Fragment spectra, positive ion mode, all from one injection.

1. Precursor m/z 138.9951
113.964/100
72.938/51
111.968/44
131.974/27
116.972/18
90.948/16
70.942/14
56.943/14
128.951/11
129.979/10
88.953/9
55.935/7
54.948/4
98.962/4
Likely inorganic or metal-containing ion. Estimated probability 0.80. Eluted at 8.6 min.

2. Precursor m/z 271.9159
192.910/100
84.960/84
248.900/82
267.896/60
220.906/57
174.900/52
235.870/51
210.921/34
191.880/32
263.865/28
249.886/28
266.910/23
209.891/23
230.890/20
Likely inorganic or metal-containing ion. Estimated probability 0.80. Eluted at 8.6 min.

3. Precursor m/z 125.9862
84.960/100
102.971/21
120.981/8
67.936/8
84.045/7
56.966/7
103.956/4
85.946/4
Reads as calcium adduct ion (CaC3H4NO2+). Estimated probability 0.65. Eluted at 8.6 min.

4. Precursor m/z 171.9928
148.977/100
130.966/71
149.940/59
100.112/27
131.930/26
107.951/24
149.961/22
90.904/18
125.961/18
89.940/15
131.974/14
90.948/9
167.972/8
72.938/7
Likely inorganic or metal-containing ion. Estimated probability 0.80. Eluted at 8.6 min.

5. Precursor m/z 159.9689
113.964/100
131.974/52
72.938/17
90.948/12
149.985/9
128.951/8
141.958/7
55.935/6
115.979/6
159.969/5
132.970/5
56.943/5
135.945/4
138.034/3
Likely inorganic or metal-containing ion. Estimated probability 0.80. Eluted at 8.6 min.

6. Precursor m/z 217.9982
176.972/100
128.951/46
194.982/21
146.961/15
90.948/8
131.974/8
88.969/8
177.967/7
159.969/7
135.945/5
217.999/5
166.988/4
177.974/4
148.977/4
Likely inorganic or metal-containing ion. Estimated probability 0.80. Eluted at 8.6 min.

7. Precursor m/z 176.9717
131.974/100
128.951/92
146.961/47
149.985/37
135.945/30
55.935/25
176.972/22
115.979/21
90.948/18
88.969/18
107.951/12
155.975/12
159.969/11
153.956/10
Likely inorganic or metal-containing ion. Estimated probability 0.80. Eluted at 8.6 min.

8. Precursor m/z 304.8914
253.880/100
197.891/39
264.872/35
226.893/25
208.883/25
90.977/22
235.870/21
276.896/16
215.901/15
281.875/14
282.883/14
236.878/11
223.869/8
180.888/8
Likely inorganic or metal-containing ion. Estimated probability 0.80. Eluted at 8.7 min.

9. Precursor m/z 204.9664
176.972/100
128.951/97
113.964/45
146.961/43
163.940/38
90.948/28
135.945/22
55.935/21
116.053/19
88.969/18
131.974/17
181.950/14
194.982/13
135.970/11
Likely inorganic or metal-containing ion. Estimated probability 0.80. Eluted at 8.7 min.

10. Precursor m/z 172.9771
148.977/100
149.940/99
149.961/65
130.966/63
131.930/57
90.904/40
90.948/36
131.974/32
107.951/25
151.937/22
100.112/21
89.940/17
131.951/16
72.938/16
Likely inorganic or metal-containing ion. Estimated probability 0.80. Eluted at 8.7 min.

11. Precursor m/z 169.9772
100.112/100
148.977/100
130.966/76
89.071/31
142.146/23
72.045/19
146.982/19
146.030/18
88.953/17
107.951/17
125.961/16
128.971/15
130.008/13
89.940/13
Likely inorganic or metal-containing ion. This scan alone may not settle the call. Estimated probability 0.78. Eluted at 8.7 min.

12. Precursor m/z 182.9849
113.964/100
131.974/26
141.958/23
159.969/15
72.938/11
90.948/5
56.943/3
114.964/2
Likely inorganic or metal-containing ion. Estimated probability 0.80. Eluted at 8.7 min.

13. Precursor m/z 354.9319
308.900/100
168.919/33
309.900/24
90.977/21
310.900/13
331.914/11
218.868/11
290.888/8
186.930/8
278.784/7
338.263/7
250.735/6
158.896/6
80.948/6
Likely inorganic or metal-containing ion. Estimated probability 0.80. Eluted at 8.7 min.

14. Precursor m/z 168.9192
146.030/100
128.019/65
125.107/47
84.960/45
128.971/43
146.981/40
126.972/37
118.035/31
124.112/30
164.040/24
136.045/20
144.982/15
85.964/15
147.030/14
No confident match or formula. Eluted at 8.8 min.

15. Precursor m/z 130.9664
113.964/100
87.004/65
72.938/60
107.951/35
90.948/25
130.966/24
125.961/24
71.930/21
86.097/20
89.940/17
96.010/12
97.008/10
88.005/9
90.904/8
Reads as iron adduct ion (FeC2H5NO2+). Estimated probability 0.97. Eluted at 8.8 min.

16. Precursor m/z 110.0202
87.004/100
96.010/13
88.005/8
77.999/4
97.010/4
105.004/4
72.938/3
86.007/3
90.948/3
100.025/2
Reads as magnesium adduct ion (MgC2H4N3O+). Estimated probability 0.92. Eluted at 8.9 min.

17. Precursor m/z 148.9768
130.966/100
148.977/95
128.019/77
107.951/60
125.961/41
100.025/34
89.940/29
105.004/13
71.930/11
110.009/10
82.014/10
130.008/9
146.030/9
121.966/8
Likely inorganic or metal-containing ion. Estimated probability 0.80. Eluted at 8.9 min.

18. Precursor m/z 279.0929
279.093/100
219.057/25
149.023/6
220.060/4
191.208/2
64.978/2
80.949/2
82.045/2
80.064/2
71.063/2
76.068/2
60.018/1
The ion is C18H16OP+. Eluted at 9.0 min.

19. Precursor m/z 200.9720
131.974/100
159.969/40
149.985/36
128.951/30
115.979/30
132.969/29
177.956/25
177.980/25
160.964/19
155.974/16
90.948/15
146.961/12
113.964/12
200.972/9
Reads as iron adduct ion (FeC5H7NO4+). Estimated probability 0.97. Eluted at 9.0 min.

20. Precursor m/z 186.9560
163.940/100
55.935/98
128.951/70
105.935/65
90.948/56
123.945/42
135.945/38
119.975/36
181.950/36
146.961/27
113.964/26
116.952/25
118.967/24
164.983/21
Likely inorganic or metal-containing ion. Estimated probability 0.80. Eluted at 9.0 min.

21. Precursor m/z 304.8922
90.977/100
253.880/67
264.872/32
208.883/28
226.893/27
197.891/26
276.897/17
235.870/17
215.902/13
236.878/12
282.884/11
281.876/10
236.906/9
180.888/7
Likely inorganic or metal-containing ion. Estimated probability 0.80. Eluted at 9.0 min.

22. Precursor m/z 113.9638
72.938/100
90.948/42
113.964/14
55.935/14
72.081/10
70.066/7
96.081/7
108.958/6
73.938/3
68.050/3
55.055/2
Reads as iron adduct ion (FeC2H4NO+). Estimated probability 0.97. Eluted at 9.0 min.

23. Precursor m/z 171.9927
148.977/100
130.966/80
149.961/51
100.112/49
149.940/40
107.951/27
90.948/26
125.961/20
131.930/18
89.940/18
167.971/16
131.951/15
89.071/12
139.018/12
Likely inorganic or metal-containing ion. Estimated probability 0.80. Eluted at 9.1 min.

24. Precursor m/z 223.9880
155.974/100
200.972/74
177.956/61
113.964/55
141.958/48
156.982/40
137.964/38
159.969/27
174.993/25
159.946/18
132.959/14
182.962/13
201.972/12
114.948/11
Likely inorganic or metal-containing ion. Estimated probability 0.80. Eluted at 9.1 min.

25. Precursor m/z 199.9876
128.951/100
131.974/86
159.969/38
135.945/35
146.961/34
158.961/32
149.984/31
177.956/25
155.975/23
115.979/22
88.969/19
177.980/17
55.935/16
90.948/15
Likely inorganic or metal-containing ion. Estimated probability 0.80. Eluted at 9.1 min.

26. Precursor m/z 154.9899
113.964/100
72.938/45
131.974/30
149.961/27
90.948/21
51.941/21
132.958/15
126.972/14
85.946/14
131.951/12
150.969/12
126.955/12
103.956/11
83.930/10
Likely inorganic or metal-containing ion. Estimated probability 0.80. Eluted at 9.1 min.

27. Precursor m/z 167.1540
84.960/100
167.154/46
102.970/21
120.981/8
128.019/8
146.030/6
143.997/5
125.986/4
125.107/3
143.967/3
Tentative composition C10H19N2+. The call may need more than this one scan. Some main peaks are unassigned, so the spectrum may be mixed. Eluted at 9.1 min.

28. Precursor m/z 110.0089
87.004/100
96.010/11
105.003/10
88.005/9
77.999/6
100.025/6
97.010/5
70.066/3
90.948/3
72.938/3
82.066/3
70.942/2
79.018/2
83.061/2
Reads as magnesium adduct ion (MgC3H4NO2+). Estimated probability 0.94. Eluted at 9.2 min.

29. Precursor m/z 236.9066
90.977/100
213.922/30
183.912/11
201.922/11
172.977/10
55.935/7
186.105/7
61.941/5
Likely inorganic or metal-containing ion. Estimated probability 0.80. Eluted at 9.2 min.

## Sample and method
Acquired on: Q Exactive
Run type: blank
Dataset: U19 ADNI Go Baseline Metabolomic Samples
